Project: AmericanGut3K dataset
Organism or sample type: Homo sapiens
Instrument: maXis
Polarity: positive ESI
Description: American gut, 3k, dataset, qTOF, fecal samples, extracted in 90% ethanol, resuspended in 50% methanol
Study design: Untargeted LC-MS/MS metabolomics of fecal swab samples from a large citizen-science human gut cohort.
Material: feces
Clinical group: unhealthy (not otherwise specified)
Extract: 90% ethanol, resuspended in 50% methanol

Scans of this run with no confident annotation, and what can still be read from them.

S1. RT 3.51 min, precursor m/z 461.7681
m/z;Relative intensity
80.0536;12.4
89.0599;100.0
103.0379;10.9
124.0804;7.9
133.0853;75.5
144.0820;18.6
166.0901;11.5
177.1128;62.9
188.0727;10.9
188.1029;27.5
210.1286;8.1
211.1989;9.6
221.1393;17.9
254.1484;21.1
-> Low-mass fragments fit 103.0379 C4H7O3+, 89.0599 C4H9O2+.

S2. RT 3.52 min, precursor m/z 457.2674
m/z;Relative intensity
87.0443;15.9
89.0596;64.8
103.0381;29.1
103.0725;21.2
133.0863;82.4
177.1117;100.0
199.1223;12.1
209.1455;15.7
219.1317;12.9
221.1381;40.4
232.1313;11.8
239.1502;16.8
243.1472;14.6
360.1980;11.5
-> Low-mass fragments fit 133.0863 C6H13O3+, 103.0381 C4H7O3+, 89.0596 C4H9O2+, 87.0443 C4H7O2+.

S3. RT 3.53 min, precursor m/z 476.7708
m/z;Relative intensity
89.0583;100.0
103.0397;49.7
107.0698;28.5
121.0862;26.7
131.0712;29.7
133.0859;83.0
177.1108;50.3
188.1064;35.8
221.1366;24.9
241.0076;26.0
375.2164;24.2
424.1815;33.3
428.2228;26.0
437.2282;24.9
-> Low-mass fragments fit 133.0859 C6H13O3+, 121.0862 C5H13O3+, 107.0698 C4H11O3+, 103.0397 C4H7O3+.

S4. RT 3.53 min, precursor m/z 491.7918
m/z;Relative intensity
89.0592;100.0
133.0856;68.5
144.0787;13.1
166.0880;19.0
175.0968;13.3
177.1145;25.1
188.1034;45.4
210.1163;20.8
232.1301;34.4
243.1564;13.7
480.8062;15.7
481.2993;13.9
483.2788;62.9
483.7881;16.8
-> Low-mass fragments fit 89.0592 C4H9O2+.

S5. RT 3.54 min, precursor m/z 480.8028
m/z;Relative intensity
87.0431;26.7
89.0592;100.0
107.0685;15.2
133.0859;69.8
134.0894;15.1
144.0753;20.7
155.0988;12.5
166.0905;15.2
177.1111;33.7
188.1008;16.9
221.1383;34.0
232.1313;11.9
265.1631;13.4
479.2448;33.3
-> Low-mass fragments fit 133.0859 C6H13O3+, 89.0592 C4H9O2+, 87.0431 C4H7O2+.

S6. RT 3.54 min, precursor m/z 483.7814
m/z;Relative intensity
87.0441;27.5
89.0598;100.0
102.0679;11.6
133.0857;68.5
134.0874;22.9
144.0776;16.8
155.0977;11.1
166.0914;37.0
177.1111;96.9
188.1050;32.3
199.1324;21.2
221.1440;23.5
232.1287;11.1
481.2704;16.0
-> Low-mass fragments fit 89.0598 C4H9O2+, 87.0441 C4H7O2+.

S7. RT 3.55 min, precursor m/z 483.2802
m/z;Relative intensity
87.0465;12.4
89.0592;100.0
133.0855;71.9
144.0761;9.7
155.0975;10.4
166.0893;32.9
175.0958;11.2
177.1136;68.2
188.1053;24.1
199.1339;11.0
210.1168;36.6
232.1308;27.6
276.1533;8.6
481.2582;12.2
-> Ion formula probably C22H43O11+. Another ion of the same compound would help confirm this.
Peak assignments: m/z 175.0958 C8H15O4+; m/z 133.0855 C6H13O3+; m/z 89.0592 C4H9O2+

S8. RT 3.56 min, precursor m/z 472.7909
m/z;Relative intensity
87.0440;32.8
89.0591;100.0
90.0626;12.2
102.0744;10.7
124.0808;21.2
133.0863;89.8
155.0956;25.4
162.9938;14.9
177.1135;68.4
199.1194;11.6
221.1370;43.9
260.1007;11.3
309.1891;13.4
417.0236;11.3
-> Low-mass fragments fit 133.0863 C6H13O3+, 89.0591 C4H9O2+, 87.0440 C4H7O2+.

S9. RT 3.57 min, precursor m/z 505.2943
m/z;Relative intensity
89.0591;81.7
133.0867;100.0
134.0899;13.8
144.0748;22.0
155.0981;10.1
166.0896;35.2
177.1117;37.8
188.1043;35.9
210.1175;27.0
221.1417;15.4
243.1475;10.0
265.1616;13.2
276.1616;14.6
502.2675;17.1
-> Low-mass fragments fit 133.0867 C6H13O3+, 89.0591 C4H9O2+.

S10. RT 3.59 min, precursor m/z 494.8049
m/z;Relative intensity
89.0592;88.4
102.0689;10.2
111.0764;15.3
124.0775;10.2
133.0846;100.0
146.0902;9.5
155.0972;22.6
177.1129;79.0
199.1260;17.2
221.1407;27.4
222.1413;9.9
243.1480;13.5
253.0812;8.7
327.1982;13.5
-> Low-mass fragments fit 89.0592 C4H9O2+.

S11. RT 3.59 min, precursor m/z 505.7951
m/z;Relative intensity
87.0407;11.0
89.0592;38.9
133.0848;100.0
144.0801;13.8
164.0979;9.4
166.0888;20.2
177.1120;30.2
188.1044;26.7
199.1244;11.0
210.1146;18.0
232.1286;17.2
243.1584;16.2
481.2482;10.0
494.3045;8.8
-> Low-mass fragments fit 144.0801 C10H10N+, 89.0592 C4H9O2+.

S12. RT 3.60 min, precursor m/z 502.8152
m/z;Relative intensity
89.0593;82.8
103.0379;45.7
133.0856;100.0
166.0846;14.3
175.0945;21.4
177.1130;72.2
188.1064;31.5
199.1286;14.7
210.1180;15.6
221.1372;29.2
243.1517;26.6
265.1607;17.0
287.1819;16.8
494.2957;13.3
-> Low-mass fragments fit 103.0379 C4H7O3+, 89.0593 C4H9O2+.

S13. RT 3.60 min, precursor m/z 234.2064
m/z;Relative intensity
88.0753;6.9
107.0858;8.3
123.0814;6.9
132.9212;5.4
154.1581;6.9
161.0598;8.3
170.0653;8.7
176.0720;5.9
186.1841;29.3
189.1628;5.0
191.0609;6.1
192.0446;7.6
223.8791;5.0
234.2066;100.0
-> Ion formula probably C12H28NO3+.

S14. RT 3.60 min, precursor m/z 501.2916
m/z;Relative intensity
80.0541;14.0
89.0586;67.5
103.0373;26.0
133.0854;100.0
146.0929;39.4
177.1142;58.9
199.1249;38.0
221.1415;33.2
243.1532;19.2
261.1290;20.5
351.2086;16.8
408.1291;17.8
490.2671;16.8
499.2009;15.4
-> Ion formula probably C22H45O12+. This scan alone may not settle the call. Some main peaks are unassigned, so the spectrum may be mixed.

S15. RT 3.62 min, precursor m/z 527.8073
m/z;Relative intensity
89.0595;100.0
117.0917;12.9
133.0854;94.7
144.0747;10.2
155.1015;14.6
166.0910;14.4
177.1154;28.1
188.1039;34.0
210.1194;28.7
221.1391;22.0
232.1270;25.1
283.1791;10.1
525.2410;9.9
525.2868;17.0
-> Low-mass fragments fit 117.0917 C6H13O2+, 89.0595 C4H9O2+.
